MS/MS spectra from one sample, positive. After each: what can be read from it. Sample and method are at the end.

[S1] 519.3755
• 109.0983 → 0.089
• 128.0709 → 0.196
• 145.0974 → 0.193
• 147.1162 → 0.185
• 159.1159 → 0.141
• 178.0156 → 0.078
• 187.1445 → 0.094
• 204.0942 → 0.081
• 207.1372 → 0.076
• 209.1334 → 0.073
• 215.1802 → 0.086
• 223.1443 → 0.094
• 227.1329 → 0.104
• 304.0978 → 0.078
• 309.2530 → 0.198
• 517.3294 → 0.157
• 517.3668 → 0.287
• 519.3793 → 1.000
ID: Small ions: 147.1162 C11H15+, 145.0974 C6H13N2O2+, 128.0709 C6H10NO2+. No confident formula. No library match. Retention 3.0 min.

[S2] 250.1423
• 87.0429 → 0.119
• 88.9496 → 0.077
• 105.0693 → 0.500 C8H9+
• 106.0590 → 0.085
• 108.0898 → 0.104
• 118.0867 → 1.000 C5H12NO2+
• 125.0959 → 0.092 C8H13O+
• 166.0828 → 0.227
• 180.0992 → 0.108
• 204.1368 → 0.523
• 206.0507 → 0.081
• 208.0277 → 0.073
• 209.1210 → 0.127
• 225.0143 → 0.088
• 225.0428 → 0.085
• 231.0383 → 0.096
• 240.1201 → 0.108
• 250.1416 → 0.269 C14H20NO3+ (precursor)
ID: The ion is C14H20NO3+. This scan alone may not settle the call. (p = 0.93). Retention 3.0 min.

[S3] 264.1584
• 86.0963 → 0.858 C5H12N+
• 103.0549 → 0.065 C8H7+
• 105.0701 → 0.912 C8H9+
• 106.0740 → 0.082
• 132.1030 → 1.000
• 133.0635 → 0.129
• 133.1068 → 0.095
• 213.0496 → 0.060
• 218.1542 → 0.684 C14H20NO+ (CH2O2 lost)
• 219.1575 → 0.250
• 223.1162 → 0.056
• 235.0882 → 0.077
• 243.1066 → 0.052
• 244.1292 → 0.056
• 246.0424 → 0.065
• 246.1483 → 0.067 C15H20NO2+ (H2O lost)
• 247.9907 → 0.056
• 264.1605 → 0.649 C15H22NO3+ (precursor)
ID: Likely formula C15H21NO3 ([M+H]+, ion C15H22NO3+). This scan alone may not settle the call. (p = 0.83). Retention 3.2 min.
Possible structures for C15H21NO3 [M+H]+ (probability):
- Phe-C6:0, CCCCCC(=O)NC(Cc1ccccc1)C(=O)O (25%)
- 2-(4-methylpentanoylamino)-3-phenylpropanoic acid, CC(C)CCC(=O)NC(Cc1ccccc1)C(=O)O (16%)
- none of these (59%)

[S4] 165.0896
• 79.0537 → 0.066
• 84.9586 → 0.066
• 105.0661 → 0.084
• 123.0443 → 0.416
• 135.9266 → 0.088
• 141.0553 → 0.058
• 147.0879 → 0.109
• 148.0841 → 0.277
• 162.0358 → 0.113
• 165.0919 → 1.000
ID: Small ions: 123.0443 C7H7O2+, 79.0537 C6H7+. No confident formula. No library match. Retention 3.4 min.

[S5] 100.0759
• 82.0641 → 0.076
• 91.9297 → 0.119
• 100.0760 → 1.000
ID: Ion formula probably C5H10NO+. This scan alone may not settle the call. Retention 8.3 min.

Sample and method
Organism: Homo sapiens
Mass spectrometer: maXis
Material: feces
Method: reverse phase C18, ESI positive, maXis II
Extract: methanol-water (1:1)
Clinical group: healthy
Project: twin study
Repository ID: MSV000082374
